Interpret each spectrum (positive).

spec = Spectrum(title=1, precursor_mz=200.1287, precursor_charge="1+", data=[(86.060, 40, "C4H8NO+"), (97.029, 15, "C5H5O2+"), (110.060, 32, "C6H8NO+"), (138.055, 14, "C7H8NO2+"), (142.086, 30, "C7H12NO2+"), (154.086, 17, "C8H12NO2+"), (164.107, 13, "C10H14NO+"), (182.081, 51), (182.118, 35, "C10H16NO2+"), (200.128, 100, "C10H18NO3+ precursor")])
Annotation: The ion is C10H18NO3+. Estimated probability 0.99. Eluted at 0.5 min.

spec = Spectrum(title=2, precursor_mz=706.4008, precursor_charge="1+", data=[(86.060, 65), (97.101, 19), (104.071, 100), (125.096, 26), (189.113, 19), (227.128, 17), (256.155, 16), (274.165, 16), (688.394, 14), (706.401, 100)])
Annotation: Tentative formulas, best first: C34H60NO14+ (score 0.53, explains 100%). Assuming C34H60NO14+: fragments: 688.394 C34H58NO13+, 274.165 C13H24NO5+, 256.155 C13H22NO4+, 227.128 C12H19O4+, 189.113 C9H17O4+, 125.096 C8H13O+, 104.071 C4H10NO2+, 97.101 C7H13+, 86.060 C4H8NO+. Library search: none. Eluted at 4.6 min.

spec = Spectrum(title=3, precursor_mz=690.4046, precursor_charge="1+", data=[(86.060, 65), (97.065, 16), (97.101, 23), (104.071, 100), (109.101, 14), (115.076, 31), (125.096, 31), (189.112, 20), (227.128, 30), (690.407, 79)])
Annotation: By mass alone: 125.096 C8H13O+, 115.076 C6H11O2+, 109.101 C8H13+, 104.071 C4H10NO2+, 97.101 C7H13+, 97.065 C6H9O+, 86.060 C4H8NO+. Tentative formulas, best first: C38H60NO8S+ (score 0.20, explains 96%). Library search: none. Eluted at 4.8 min.

spec = Spectrum(title=4, precursor_mz=291.2281, precursor_charge="1+", data=[(156.175, 7, "C10H22N+"), (170.191, 20, "C11H24N+"), (184.206, 19, "C12H26N+"), (198.222, 3), (202.181, 34, "C11H24NO2+"), (210.222, 3), (216.196, 36, "C12H26NO2+"), (228.233, 100), (230.212, 6, "C13H28NO2+"), (291.229, 8, "C14H31N2O4+ precursor")])
Annotation: The ion is C14H31N2O4+. Estimated probability 0.96. Eluted at 4.9 min.

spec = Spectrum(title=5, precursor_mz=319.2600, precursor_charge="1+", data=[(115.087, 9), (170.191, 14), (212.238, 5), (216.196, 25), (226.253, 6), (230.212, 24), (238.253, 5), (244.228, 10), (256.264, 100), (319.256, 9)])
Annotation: Best ion formula, uncertain: C16H35N2O4+. Eluted at 5.4 min.

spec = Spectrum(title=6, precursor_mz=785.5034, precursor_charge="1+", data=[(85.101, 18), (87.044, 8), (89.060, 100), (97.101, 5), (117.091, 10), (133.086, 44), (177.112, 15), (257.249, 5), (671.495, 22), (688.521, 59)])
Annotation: By mass alone: 133.086 C6H13O3+, 117.091 C6H13O2+, 97.101 C7H13+, 89.060 C4H9O2+, 87.044 C4H7O2+, 85.101 C6H13+. Possible markers: 133.086 (polyethylene glycol unit), 89.060 (polyethylene glycol unit). Formula: undetermined. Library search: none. Eluted at 6.0 min.

spec = Spectrum(title=7, precursor_mz=386.2580, precursor_charge="1+", data=[(83.086, 2), (85.101, 11, "C6H13+"), (89.060, 52, "C4H9O2+"), (93.070, 3), (107.070, 100, "C4H11O3+"), (149.096, 4), (187.028, 2), (289.274, 28, "C17H37O3+")])
Annotation: [M+NH4]+ of C17H36O6S; probably 2-(2-tridecoxyethoxy)ethyl hydrogen sulfate, CCCCCCCCCCCCCOCCOCCOS(=O)(=O)O or a near isomer. Estimated probability 0.71. Eluted at 6.0 min.
Ranked candidates for C17H36O6S [M+NH4]+: 2-(2-tridecoxyethoxy)ethyl hydrogen sulfate, CCCCCCCCCCCCCOCCOCCOS(=O)(=O)O (0.71) | other (0.29)

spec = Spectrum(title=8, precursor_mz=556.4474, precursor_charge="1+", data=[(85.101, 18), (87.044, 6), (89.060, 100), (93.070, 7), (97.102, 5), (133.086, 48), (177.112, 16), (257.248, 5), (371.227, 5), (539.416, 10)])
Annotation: By mass alone: 133.086 C6H13O3+, 93.070 C7H9+, 89.060 C4H9O2+, 87.044 C4H7O2+, 85.101 C6H13+. Possible markers: 133.086 (polyethylene glycol unit), 89.060 (polyethylene glycol unit). Formula: undetermined. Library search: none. Eluted at 6.0 min.

spec = Spectrum(title=9, precursor_mz=790.4589, precursor_charge="1+", data=[(83.086, 5, "C6H11+"), (89.060, 6, "C4H9O2+"), (93.070, 5, "C7H9+"), (97.101, 9, "C7H13+"), (109.101, 5, "C8H13+"), (125.096, 15, "C8H13O+"), (153.091, 6, "C9H13O2+"), (189.112, 10, "C9H17O4+"), (227.129, 17, "C12H19O4+"), (693.477, 100, "C34H70NaO12+")])
Annotation: Best ion formula, uncertain: C34H73NNaO15S+. Another ion of the same compound would help confirm this. Estimated probability 0.69. Eluted at 6.0 min.

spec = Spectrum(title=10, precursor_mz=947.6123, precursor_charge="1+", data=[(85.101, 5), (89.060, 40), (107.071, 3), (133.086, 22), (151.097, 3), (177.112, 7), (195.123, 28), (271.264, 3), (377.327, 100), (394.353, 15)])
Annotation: By mass alone: 133.086 C6H13O3+, 89.060 C4H9O2+, 85.101 C6H13+. Possible markers: 133.086 (polyethylene glycol unit), 89.060 (polyethylene glycol unit). Formula: undetermined. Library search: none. Eluted at 6.2 min.

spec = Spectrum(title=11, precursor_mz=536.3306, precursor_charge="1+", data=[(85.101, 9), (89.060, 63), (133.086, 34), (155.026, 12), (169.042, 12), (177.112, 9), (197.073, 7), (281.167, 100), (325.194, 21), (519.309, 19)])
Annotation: By mass alone: 133.086 C6H13O3+, 89.060 C4H9O2+, 85.101 C6H13+. Possible markers: 133.086 (polyethylene glycol unit), 89.060 (polyethylene glycol unit). Formula: undetermined. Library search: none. Eluted at 6.7 min.

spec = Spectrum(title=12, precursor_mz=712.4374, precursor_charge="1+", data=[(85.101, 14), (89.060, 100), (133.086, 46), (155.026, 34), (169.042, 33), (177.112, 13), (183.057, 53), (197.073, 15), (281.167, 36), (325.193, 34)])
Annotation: By mass alone: 133.086 C6H13O3+, 89.060 C4H9O2+, 85.101 C6H13+. Possible markers: 133.086 (polyethylene glycol unit), 89.060 (polyethylene glycol unit). Formula: undetermined. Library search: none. Eluted at 6.7 min.

spec = Spectrum(title=13, precursor_mz=794.5314, precursor_charge="1+", data=[(85.101, 78, "C6H13+"), (87.044, 48, "C4H7O2+"), (89.060, 100, "C4H9O2+"), (121.065, 62, "C8H9O+"), (133.086, 53, "C6H13O3+"), (147.081, 45, "C10H11O+"), (165.091, 28, "C10H13O2+"), (247.207, 97, "C17H27O+"), (291.232, 87, "C19H31O2+"), (794.531, 54, "C40H76NO14+ precursor")])
Annotation: Likely formula C40H72O14 ([M+NH4]+, ion C40H76NO14+). Estimated probability 0.88. Eluted at 6.7 min.
Ranked candidates for C40H72O14 [M+NH4]+: CCCCCCCCCc1ccc(OCCOCCOCCOCCOCCOCCOCCOCCOCCOCCOCCOCCC(=O)O)cc1 (0.50) | CCCCCCCCCc1ccc(OCCOCCOCCOCCOCCOCCOCCOCCOCCOCCOCCOCC(=O)OC)cc1 (0.09) | CCCCCCCCc1ccc(OCCOCCOCCOCCOCCOCCOCCOCCOCCOCCOCCOCCC(=O)OC)cc1 (0.06) | other (0.35)

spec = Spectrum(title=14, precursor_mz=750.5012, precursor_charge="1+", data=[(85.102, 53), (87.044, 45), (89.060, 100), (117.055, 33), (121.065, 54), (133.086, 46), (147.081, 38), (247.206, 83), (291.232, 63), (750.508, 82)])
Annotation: Tentative formulas, best first: C38H72NO13+ (score 0.60, explains 100%). Assuming C38H72NO13+: assigned ions: 291.232 C19H31O2+, 247.206 C17H27O+, 147.081 C10H11O+, 133.086 C6H13O3+, 121.065 C8H9O+, 117.055 C5H9O3+, 89.060 C4H9O2+, 87.044 C4H7O2+, 85.102 C6H13+. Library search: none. Eluted at 6.8 min.

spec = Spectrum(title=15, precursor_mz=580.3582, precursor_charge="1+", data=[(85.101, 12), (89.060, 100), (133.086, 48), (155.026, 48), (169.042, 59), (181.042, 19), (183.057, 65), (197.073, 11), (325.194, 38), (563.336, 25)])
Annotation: By mass alone: 133.086 C6H13O3+, 89.060 C4H9O2+, 85.101 C6H13+. Possible markers: 133.086 (polyethylene glycol unit), 89.060 (polyethylene glycol unit). Formula: undetermined. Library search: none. Eluted at 6.8 min.

spec = Spectrum(title=16, precursor_mz=830.6255, precursor_charge="1+", data=[(79.055, 9, "C6H7+"), (81.070, 25, "C6H9+"), (97.065, 13, "C6H9O+"), (99.081, 44, "C6H11O+"), (101.096, 11, "C6H13O+"), (115.076, 43, "C6H11O2+"), (117.091, 21, "C6H13O2+"), (157.123, 100, "C9H17O2+"), (175.133, 7, "C9H19O3+"), (215.165, 10, "C12H23O3+")])
Annotation: Best ion formula, uncertain: C42H88NO14+. Estimated probability 0.63. Eluted at 7.0 min.
Ranked candidates for C42H84O14 [M+NH4]+: C=CCOCC(C)OCC(C)OCC(C)OCC(C)OCC(C)OCC(C)OCC(C)OCC(C)OCC(C)OCC(C)OCC(C)OCC(C)OCC(C)O (in silico) (0.15) | other (0.85)

spec = Spectrum(title=17, precursor_mz=690.4818, precursor_charge="1+", data=[(81.070, 3), (85.101, 5, "C6H13+"), (87.044, 11, "C4H7O2+"), (89.060, 6, "C4H9O2+"), (101.060, 100, "C5H9O2+"), (121.065, 4, "C8H9O+"), (125.096, 3), (247.206, 6, "C17H27O+"), (291.231, 5), (690.476, 11, "C36H68NO11+ precursor")])
Annotation: Likely formula C36H64O11 ([M+NH4]+, ion C36H68NO11+). Estimated probability 0.77. Eluted at 7.1 min.
Ranked candidates for C36H64O11 [M+NH4]+: CCCCCCCCCc1ccc(OCCOCCOCCOCCOCCOCCOCCOCCOCCC(=O)OCC)cc1 (0.10) | other (0.90)

spec = Spectrum(title=18, precursor_mz=1138.8441, precursor_charge="1+", data=[(87.044, 11, "C4H7O2+"), (97.065, 16, "C6H9O+"), (99.081, 19, "C6H11O+"), (101.096, 8, "C6H13O+"), (115.076, 30, "C6H11O2+"), (117.091, 100, "C6H13O2+"), (157.123, 10, "C9H17O2+"), (175.133, 43, "C9H19O3+"), (233.175, 19, "C12H25O4+"), (705.340, 6)])
Annotation: [M+NH4]+ of C57H116O20; best candidate, uncertain: CC(O)COC(C)COC(C)COC(C)COC(C)COC(C)COC(C)COC(C)COC(C)COC(C)COC(C)COC(C)COC(C)COC(C)COC(C)COC(C)COC(C)COC(C)COC(C)CO. Estimated probability 0.60. Eluted at 7.3 min.
Ranked candidates for C57H116O20 [M+NH4]+: CC(O)COC(C)COC(C)COC(C)COC(C)COC(C)COC(C)COC(C)COC(C)COC(C)COC(C)COC(C)COC(C)COC(C)COC(C)COC(C)COC(C)COC(C)COC(C)CO (0.60) | other (0.40)

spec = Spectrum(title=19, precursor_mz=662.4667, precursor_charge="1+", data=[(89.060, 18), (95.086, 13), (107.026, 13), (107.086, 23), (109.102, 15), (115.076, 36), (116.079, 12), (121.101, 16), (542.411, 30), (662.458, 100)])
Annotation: By mass alone: 121.101 C9H13+, 115.076 C6H11O2+, 109.102 C8H13+, 107.086 C8H11+, 95.086 C7H11+, 89.060 C4H9O2+. Possible markers: 89.060 (polyethylene glycol unit). Formula: undetermined. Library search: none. Eluted at 7.4 min.

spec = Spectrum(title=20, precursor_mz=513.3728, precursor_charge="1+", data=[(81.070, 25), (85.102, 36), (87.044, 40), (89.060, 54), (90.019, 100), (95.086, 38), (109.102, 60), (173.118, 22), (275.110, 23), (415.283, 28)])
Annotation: By mass alone: 173.118 C9H17O3+, 109.102 C8H13+, 95.086 C7H11+, 89.060 C4H9O2+, 87.044 C4H7O2+, 85.102 C6H13+, 81.070 C6H9+. Possible markers: 89.060 (polyethylene glycol unit). Formula: undetermined. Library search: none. Eluted at 7.5 min.

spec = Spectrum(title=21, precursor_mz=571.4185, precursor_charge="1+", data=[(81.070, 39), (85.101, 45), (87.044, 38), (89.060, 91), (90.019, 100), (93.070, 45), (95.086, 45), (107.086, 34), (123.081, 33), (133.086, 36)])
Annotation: By mass alone: 133.086 C6H13O3+, 123.081 C8H11O+, 107.086 C8H11+, 95.086 C7H11+, 93.070 C7H9+, 89.060 C4H9O2+, 87.044 C4H7O2+, 85.101 C6H13+, 81.070 C6H9+. Possible markers: 133.086 (polyethylene glycol unit), 89.060 (polyethylene glycol unit). Formula: undetermined. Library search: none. Eluted at 7.7 min.

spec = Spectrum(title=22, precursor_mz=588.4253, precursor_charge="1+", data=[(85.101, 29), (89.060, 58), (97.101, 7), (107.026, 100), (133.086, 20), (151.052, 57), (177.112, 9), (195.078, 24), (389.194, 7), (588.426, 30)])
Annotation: By mass alone: 133.086 C6H13O3+, 97.101 C7H13+, 89.060 C4H9O2+, 85.101 C6H13+. Possible markers: 133.086 (polyethylene glycol unit), 89.060 (polyethylene glycol unit). Tentative formulas, best first: C28H63NO9P+ (score 0.21, explains 100%). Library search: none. Eluted at 7.7 min.

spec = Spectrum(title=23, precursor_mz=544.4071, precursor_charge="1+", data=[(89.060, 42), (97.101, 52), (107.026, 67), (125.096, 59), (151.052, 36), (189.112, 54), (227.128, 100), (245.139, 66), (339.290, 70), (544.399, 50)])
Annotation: By mass alone: 125.096 C8H13O+, 97.101 C7H13+, 89.060 C4H9O2+. Possible markers: 89.060 (polyethylene glycol unit). Formula: undetermined. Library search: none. Eluted at 7.8 min.

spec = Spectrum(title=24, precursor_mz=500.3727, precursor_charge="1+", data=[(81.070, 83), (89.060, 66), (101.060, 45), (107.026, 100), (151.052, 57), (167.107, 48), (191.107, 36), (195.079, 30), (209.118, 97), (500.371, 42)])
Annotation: By mass alone: 101.060 C5H9O2+, 89.060 C4H9O2+, 81.070 C6H9+. Possible markers: 89.060 (polyethylene glycol unit). Formula: undetermined. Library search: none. Eluted at 7.8 min.

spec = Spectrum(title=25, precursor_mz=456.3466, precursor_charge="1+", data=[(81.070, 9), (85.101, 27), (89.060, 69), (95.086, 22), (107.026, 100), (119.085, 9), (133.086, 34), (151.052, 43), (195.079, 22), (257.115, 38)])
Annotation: By mass alone: 133.086 C6H13O3+, 119.085 C9H11+, 95.086 C7H11+, 89.060 C4H9O2+, 85.101 C6H13+, 81.070 C6H9+. Possible markers: 133.086 (polyethylene glycol unit), 89.060 (polyethylene glycol unit). Formula: undetermined. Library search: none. Eluted at 7.9 min.

spec = Spectrum(title=26, precursor_mz=1312.9733, precursor_charge="1+", data=[(81.070, 7, "C6H9+"), (87.044, 20, "C4H7O2+"), (99.081, 20, "C6H11O+"), (101.096, 7, "C6H13O+"), (115.075, 37, "C6H11O2+"), (117.091, 100, "C6H13O2+"), (157.123, 8, "C9H17O2+"), (175.134, 39, "C9H19O3+"), (233.175, 15, "C12H25O4+"), (980.019, 8)])
Annotation: [M+NH4]+ of C66H134O23; best candidate, uncertain: CC(O)COC(C)COC(C)COC(C)COC(C)COC(C)COC(C)COC(C)COC(C)COC(C)COC(C)COC(C)COC(C)COC(C)COC(C)COC(C)COC(C)COC(C)COC(C)COC(C)COC(C)COC(C)CO. Estimated probability 0.62. Eluted at 7.9 min.
Ranked candidates for C66H134O23 [M+NH4]+: CC(O)COC(C)COC(C)COC(C)COC(C)COC(C)COC(C)COC(C)COC(C)COC(C)COC(C)COC(C)COC(C)COC(C)COC(C)COC(C)COC(C)COC(C)COC(C)COC(C)COC(C)COC(C)CO (0.62) | other (0.38)

spec = Spectrum(title=27, precursor_mz=1371.0073, precursor_charge="1+", data=[(81.070, 8, "C6H9+"), (87.044, 23, "C4H7O2+"), (97.065, 12, "C6H9O+"), (99.081, 24, "C6H11O+"), (101.096, 10, "C6H13O+"), (115.076, 34, "C6H11O2+"), (117.091, 100, "C6H13O2+"), (175.133, 33, "C9H19O3+"), (233.175, 14, "C12H25O4+"), (1123.691, 8)])
Annotation: Likely CC(O)COC(C)COC(C)COC(C)COC(C)COC(C)COC(C)COC(C)COC(C)COC(C)COC(C)COC(C)COC(C)COC(C)COC(C)COC(C)COC(C)COC(C)COC(C)COC(C)COC(C)COC(C)COC(C)CO (C69H140O24, [M+NH4]+). Estimated probability 0.71. Eluted at 8.0 min.
Ranked candidates for C69H140O24 [M+NH4]+: CC(O)COC(C)COC(C)COC(C)COC(C)COC(C)COC(C)COC(C)COC(C)COC(C)COC(C)COC(C)COC(C)COC(C)COC(C)COC(C)COC(C)COC(C)COC(C)COC(C)COC(C)COC(C)COC(C)CO (0.71) | other (0.29)

spec = Spectrum(title=28, precursor_mz=1429.0524, precursor_charge="1+", data=[(81.070, 8, "C6H9+"), (87.044, 30, "C4H7O2+"), (97.065, 11, "C6H9O+"), (99.081, 26, "C6H11O+"), (101.096, 14, "C6H13O+"), (115.075, 47, "C6H11O2+"), (117.091, 100, "C6H13O2+"), (157.123, 11, "C9H17O2+"), (175.133, 38, "C9H19O3+"), (233.175, 10, "C12H25O4+")])
Annotation: [M+NH4]+ of C72H146O25; best candidate, uncertain: CC(O)COC(C)COC(C)COC(C)COC(C)COC(C)COC(C)COC(C)COC(C)COC(C)COC(C)COC(C)COC(C)COC(C)COC(C)COC(C)COC(C)COC(C)COC(C)COC(C)COC(C)COC(C)COC(C)COC(C)CO. Estimated probability 0.65. Eluted at 8.2 min.
Ranked candidates for C72H146O25 [M+NH4]+: CC(O)COC(C)COC(C)COC(C)COC(C)COC(C)COC(C)COC(C)COC(C)COC(C)COC(C)COC(C)COC(C)COC(C)COC(C)COC(C)COC(C)COC(C)COC(C)COC(C)COC(C)COC(C)COC(C)COC(C)CO (0.65) | other (0.35)

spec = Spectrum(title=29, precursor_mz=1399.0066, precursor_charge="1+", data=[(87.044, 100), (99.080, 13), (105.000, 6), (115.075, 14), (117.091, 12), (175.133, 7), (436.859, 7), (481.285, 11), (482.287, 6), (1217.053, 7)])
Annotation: By mass alone: 117.091 C6H13O2+, 115.075 C6H11O2+, 99.080 C6H11O+, 87.044 C4H7O2+. Formula: undetermined. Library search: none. Eluted at 8.4 min.

spec = Spectrum(title=30, precursor_mz=677.4624, precursor_charge="1+", data=[(87.044, 5, "C4H7O2+"), (109.101, 7, "C8H13+"), (125.096, 4, "C8H13O+"), (195.099, 7, "C9H16NaO3+"), (211.094, 6, "C9H16NaO4+"), (227.128, 4, "C12H19O4+"), (421.220, 8, "C21H34NaO7+"), (489.357, 12), (505.350, 11, "C28H50NaO6+"), (677.461, 100, "C37H66NaO9+ precursor")])
Annotation: Best ion formula, uncertain: C37H66NaO9+. Eluted at 8.4 min.

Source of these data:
Study organism: Homo sapiens
Mass spectrometer: Q Exactive
Material: surface swab
Extract: ethanol
Setting: house
Title: Homechem LCMS data
